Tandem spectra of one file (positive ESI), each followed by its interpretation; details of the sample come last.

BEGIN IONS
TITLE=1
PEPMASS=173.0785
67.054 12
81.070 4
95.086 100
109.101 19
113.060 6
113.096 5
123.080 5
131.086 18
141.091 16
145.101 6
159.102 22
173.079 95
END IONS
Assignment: Best ion formula, uncertain: C6H14NaO4+. The call may need more than this one scan. Some main peaks are unassigned, so the spectrum may be mixed. RT 22.7 min.

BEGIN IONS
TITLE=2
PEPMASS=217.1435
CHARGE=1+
55.055 5 C4H7+ (loss of C7H14O4)
67.054 6 C5H7+ (loss of C6H14O4)
69.070 6 C5H9+ (loss of C6H12O4)
83.085 10 C6H11+ (loss of C5H10O4)
93.070 5 C7H9+ (loss of C4H12O4)
97.101 42 C7H13+ (loss of C4H8O4)
107.086 21 C8H11+ (loss of C3H10O4)
109.101 4 C8H13+ (loss of C3H8O4)
111.044 8 C6H7O2+ (loss of C5H14O2)
111.117 12 C8H15+ (loss of C3H6O4)
119.086 5 C9H11+ (loss of C2H10O4)
121.101 6 C9H13+ (loss of C2H8O4)
125.096 100 C8H13O+ (loss of C3H8O3)
135.081 24 C9H11O+ (loss of C2H10O3)
135.117 5 C10H15+ (loss of CH6O4)
139.112 8 C9H15O+ (loss of C2H6O3)
147.117 6
153.091 26 C9H13O2+ (loss of C2H8O2)
155.071 17 C8H11O3+ (loss of C3H10O)
157.122 12 C9H17O2+ (loss of C2H4O2)
161.132 6
171.102 7 C9H15O3+ (loss of C2H6O)
173.081 21 C8H13O4+ (loss of C3H8)
203.128 100 C10H19O4+ (loss of CH2)
217.144 4 precursor
END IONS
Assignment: [M+H]+ of C11H20O4; a weak lead is Dimethyl azelate, COC(=O)CCCCCCCC(=O)OC or something close to it. Likely class: Fatty Acyls. RT 22.8 min.
Chance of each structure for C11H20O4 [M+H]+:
  40% Dimethyl azelate, COC(=O)CCCCCCCC(=O)OC
  4% 10-Methoxy-10-oxodecanoic acid, COC(=O)CCCCCCCCC(=O)O
  56% none of these

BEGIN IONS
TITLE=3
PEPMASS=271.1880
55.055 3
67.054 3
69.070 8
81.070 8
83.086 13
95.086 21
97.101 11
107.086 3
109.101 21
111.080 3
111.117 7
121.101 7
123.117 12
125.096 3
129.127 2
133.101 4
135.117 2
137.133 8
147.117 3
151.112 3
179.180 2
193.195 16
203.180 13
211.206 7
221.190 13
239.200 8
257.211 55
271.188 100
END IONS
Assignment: Low-mass fragments fit 69.070 C5H9+, 67.054 C5H7+, 55.055 C4H7+. RT 22.8 min.

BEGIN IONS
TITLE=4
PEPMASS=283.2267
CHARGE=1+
67.054 11 C5H7+
81.070 20 C6H9+
83.086 10 C6H11+
85.101 21 C6H13+ (loss of C11H18O3)
93.070 9 C7H9+ (loss of C10H22O3)
95.086 26 C7H11+ (loss of C10H20O3)
97.101 21 C7H13+ (loss of C10H18O3)
107.085 11 C8H11+ (loss of C9H20O3)
109.101 28 C8H13+ (loss of C9H18O3)
113.096 46 C7H13O+ (loss of C10H18O2)
121.101 20 C9H13+ (loss of C8H18O3)
123.117 11 C9H15+ (loss of C8H16O3)
125.096 46 C8H13O+ (loss of C9H18O2)
133.101 6 C10H13+ (loss of C7H18O3)
135.080 7 C9H11O+ (loss of C8H20O2)
135.117 11 C10H15+ (loss of C7H16O3)
141.127 8 C9H17O+ (loss of C8H14O2)
149.133 6 C11H17+ (loss of C6H14O3)
153.128 6 C10H17O+ (loss of C7H14O2)
155.107 25 C9H15O2+ (loss of C8H16O)
203.128 8
205.195 12 C15H25+ (loss of C2H6O3)
215.180 18 C16H23+ (loss of CH8O3)
217.774 7
223.206 12 C15H27O+ (loss of C2H4O2)
233.190 23 C16H25O+ (loss of CH6O2)
251.201 100 C16H27O2+ (loss of CH4O)
283.227 20 precursor
END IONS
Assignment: Tentatively the lipid FA 16:2;O methyl ester (C17H30O3, [M+H]+). RT 22.8 min.

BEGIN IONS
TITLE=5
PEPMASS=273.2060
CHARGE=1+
81.070 12 C6H9+ (loss of C9H20O4)
83.086 8 C6H11+ (loss of C9H18O4)
93.070 4 C7H9+ (loss of C8H20O4)
95.086 10 C7H11+ (loss of C8H18O4)
97.065 5 C6H9O+ (loss of C9H20O3)
97.101 8 C7H13+ (loss of C8H16O4)
107.086 13 C8H11+ (loss of C7H18O4)
109.101 6 C8H13+ (loss of C7H16O4)
111.080 5 C7H11O+ (loss of C8H18O3)
121.101 10 C9H13+ (loss of C6H16O4)
125.096 5 C8H13O+ (loss of C7H16O3)
131.086 4 C10H11+ (loss of C5H18O4)
163.148 59 C12H19+ (loss of C3H10O4)
173.133 24 C13H17+ (loss of C2H12O4)
181.159 36 C12H21O+ (loss of C3H8O3)
191.143 10 C13H19O+ (loss of C2H10O3)
209.154 8 C13H21O2+ (loss of C2H8O2)
213.185 11 C13H25O2+ (loss of C2H4O2)
227.164 10 C13H23O3+ (loss of C2H6O)
259.191 100 C14H27O4+ (loss of CH2)
END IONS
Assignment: C15H29O4+; most likely C15H28O4 as [M+H]+. No structure assigned. Likely class: Fatty Acyls. RT 22.8 min.
Chance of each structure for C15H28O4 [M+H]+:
  15% Dimethyl brassylate, COC(=O)CCCCCCCCCCCC(=O)OC
  85% none of these

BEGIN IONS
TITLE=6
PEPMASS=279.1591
57.070 6 C4H9+
67.054 7 C5H7+
81.070 12 C6H9+ (loss of C10H14O4)
83.086 4 C6H11+ (loss of C10H12O4)
93.070 8 C7H9+ (loss of C9H14O4)
95.086 17 C7H11+ (loss of C9H12O4)
107.085 6 C8H11+ (loss of C8H12O4)
109.101 7 C8H13+ (loss of C8H10O4)
111.044 5 C6H7O2+ (loss of C10H16O2)
121.101 6 C9H13+ (loss of C7H10O4)
123.117 8 C9H15+ (loss of C7H8O4)
135.117 9 C10H15+ (loss of C6H8O4)
147.117 4 C11H15+ (loss of C5H8O4)
149.023 100 C8H5O3+ (loss of C8H18O)
149.132 5 C11H17+ (loss of C5H6O4)
159.117 5 C12H15+ (loss of C4H8O4)
217.809 13
247.170 7
261.223 4
279.157 16 precursor
END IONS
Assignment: C16H23O4+; most likely C16H22O4 as [M+H]+. No structure assigned. Likely class: Benzene and substituted derivatives. RT 22.8 min.
Chance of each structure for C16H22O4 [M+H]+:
  13% Dibutyl phthalate, CCCCOC(=O)c1ccccc1C(=O)OCCCC
  3% Di-tert-butyl phthalate, CC(C)(C)OC(=O)c1ccccc1C(=O)OC(C)(C)C
  84% none of these

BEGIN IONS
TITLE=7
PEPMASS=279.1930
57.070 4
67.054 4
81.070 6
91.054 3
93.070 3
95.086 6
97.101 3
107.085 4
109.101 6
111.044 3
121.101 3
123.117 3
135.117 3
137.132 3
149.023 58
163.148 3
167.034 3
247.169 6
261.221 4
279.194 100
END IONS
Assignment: Ion formula C15H28NaO3+; adduct and structure open. This ion alone may not settle the call. RT 22.8 min.

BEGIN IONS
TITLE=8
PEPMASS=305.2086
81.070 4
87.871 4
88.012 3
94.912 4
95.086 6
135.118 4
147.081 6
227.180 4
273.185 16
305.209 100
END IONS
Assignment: Ion formula C17H30NaO3+; adduct and structure open. This ion alone may not settle the call. RT 22.9 min.

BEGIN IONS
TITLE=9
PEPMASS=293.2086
67.054 8 C5H7+
81.070 11 C6H9+
83.086 3 C6H11+
93.070 4 C7H9+
95.086 21 C7H11+ (loss of C9H19NaO3)
101.060 9 C5H9O2+ (loss of C11H21NaO)
107.085 6 C8H11+ (loss of C8H19NaO3)
109.101 11 C8H13+ (loss of C8H17NaO3)
121.101 11 C9H13+ (loss of C7H17NaO3)
123.042 3 C5H8NaO2+ (loss of C11H22O)
123.117 8 C9H15+ (loss of C7H15NaO3)
135.117 4 C10H15+ (loss of C6H15NaO3)
149.132 5 C11H17+ (loss of C5H13NaO3)
159.117 5 C12H15+ (loss of C4H15NaO3)
163.111 5
173.132 4 C13H17+ (loss of C3H13NaO3)
215.179 5 C16H23+ (loss of H7NaO3)
217.254 15
223.170 4 C14H23O2+ (loss of C2H7NaO)
233.190 5 C16H25O+ (loss of H5NaO2)
243.211 6
247.205 4
261.185 9
261.222 4
275.200 5
279.154 6
285.024 3
293.209 100 precursor
END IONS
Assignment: C16H30NaO3+; most likely C16H30O3 as [M+Na]+. No structure assigned. This ion alone may not settle the call. RT 22.9 min.

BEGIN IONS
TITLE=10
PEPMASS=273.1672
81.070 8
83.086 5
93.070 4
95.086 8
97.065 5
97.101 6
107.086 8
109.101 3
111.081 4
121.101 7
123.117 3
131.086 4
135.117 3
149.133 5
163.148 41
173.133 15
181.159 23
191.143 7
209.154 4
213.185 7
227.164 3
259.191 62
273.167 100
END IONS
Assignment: Low-mass fragments fit 173.133 C13H17+, 163.148 C12H19+, 149.133 C11H17+, 131.086 C10H11+, 123.117 C9H15+, 121.101 C9H13+, 109.101 C8H13+, 107.086 C8H11+, 97.101 C7H13+, 95.086 C7H11+, 93.070 C7H9+, 83.086 C6H11+, 81.070 C6H9+. RT 22.9 min.

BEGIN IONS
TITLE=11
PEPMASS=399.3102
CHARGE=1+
57.034 8 C3H5O+
57.070 7 C4H9+
67.054 8 C5H7+
69.070 14 C5H9+
81.070 18 C6H9+
83.086 19 C6H11+
85.101 5 C6H13+
93.070 9 C7H9+
95.086 28 C7H11+
97.065 6 C6H9O+
97.101 21 C7H13+
107.086 7 C8H11+
109.101 16 C8H13+
111.117 6 C8H15+
117.055 93 C5H9O3+
121.101 15 C9H13+
135.117 17 C10H15+
149.133 7 C11H17+
150.191 5
247.242 12 C18H31+ (loss of C5H12O5)
248.235 6
265.253 22 C18H33O+ (loss of C5H10O4)
275.228 5
287.258 6 C17H35O3+ (loss of C6H8O2)
339.290 54 C21H39O3+ (loss of C2H4O2)
363.251 11
381.300 100 C23H41O4+ (loss of H2O)
399.309 39 precursor
END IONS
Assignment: Best ion formula, uncertain: C23H43O5+. RT 22.9 min.

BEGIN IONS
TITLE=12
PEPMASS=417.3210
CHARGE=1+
69.070 5 C5H9+
81.070 6 C6H9+
83.085 7 C6H11+
95.085 8 C7H11+
97.101 7 C7H13+
109.101 8 C8H13+
117.055 44 C5H9O3+
121.101 8 C9H13+
135.117 5 C10H15+
215.867 7
215.879 9
247.242 5
265.253 8 C18H33O+ (loss of C5H12O5)
339.289 24 C21H39O3+ (loss of C2H6O3)
381.300 100 C23H41O4+ (loss of 2 H2O)
END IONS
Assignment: Best ion formula, uncertain: C23H45O6+. RT 23.0 min.

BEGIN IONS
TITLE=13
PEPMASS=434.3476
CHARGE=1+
99.101 5
117.055 52 C5H9O3+
140.055 5
186.999 6
265.253 9
290.028 6
339.289 27
367.116 5
381.300 100 C23H41O4+ (loss of 2 H2O + NH3)
END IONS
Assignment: Best ion formula, uncertain: C23H48NO6+. RT 23.0 min.

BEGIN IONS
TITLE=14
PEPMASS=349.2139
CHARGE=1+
51.048 16
71.049 21 C4H7O+
83.086 26 C6H11+
85.101 38 C6H13+
95.086 53 C7H11+
109.101 35 C8H13+
111.081 34 C7H11O+
112.939 20
113.096 86 C7H13O+
119.086 37 C9H11+
123.035 19
123.071 21
125.889 20
137.096 35 C9H13O+
149.024 41
151.112 55 C10H15O+ (loss of C9H19KO2)
165.128 26 C11H17O+ (loss of C8H17KO2)
186.792 20
189.112 43
203.179 28 C15H23+ (loss of C4H11KO3)
249.185 100 C16H25O2+ (loss of C3H9KO)
281.211 50 C17H29O3+ (loss of C2H5K)
292.784 19
END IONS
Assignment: Best ion formula, uncertain: C19H34KO3+. This ion alone may not settle the call. RT 23.0 min.

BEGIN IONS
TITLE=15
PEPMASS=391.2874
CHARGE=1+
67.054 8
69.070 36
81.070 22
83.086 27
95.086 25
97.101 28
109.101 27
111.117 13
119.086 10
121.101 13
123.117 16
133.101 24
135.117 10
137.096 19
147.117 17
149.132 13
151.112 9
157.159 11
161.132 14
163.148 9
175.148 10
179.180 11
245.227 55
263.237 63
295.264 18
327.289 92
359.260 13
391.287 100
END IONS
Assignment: Low-mass fragments fit 163.148 C12H19+, 161.132 C12H17+, 157.159 C10H21O+, 151.112 C10H15O+, 149.132 C11H17+, 147.117 C11H15+, 137.096 C9H13O+, 135.117 C10H15+, 133.101 C10H13+, 123.117 C9H15+, 121.101 C9H13+, 119.086 C9H11+, 111.117 C8H15+, 109.101 C8H13+, 97.101 C7H13+, 95.086 C7H11+, 83.086 C6H11+, 81.070 C6H9+, 69.070 C5H9+, 67.054 C5H7+. Formula candidates: C21H43O4S+ (96% of fragment height). RT 23.0 min.

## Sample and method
Source given for the study: environmental samples
Preparation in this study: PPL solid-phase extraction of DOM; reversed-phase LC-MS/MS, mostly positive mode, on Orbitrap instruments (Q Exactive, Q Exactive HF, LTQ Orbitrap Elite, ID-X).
Run details: method: laboratory 24; extract: PPL solid-phase extraction; material: algae extract 45% in marine DOM
Title: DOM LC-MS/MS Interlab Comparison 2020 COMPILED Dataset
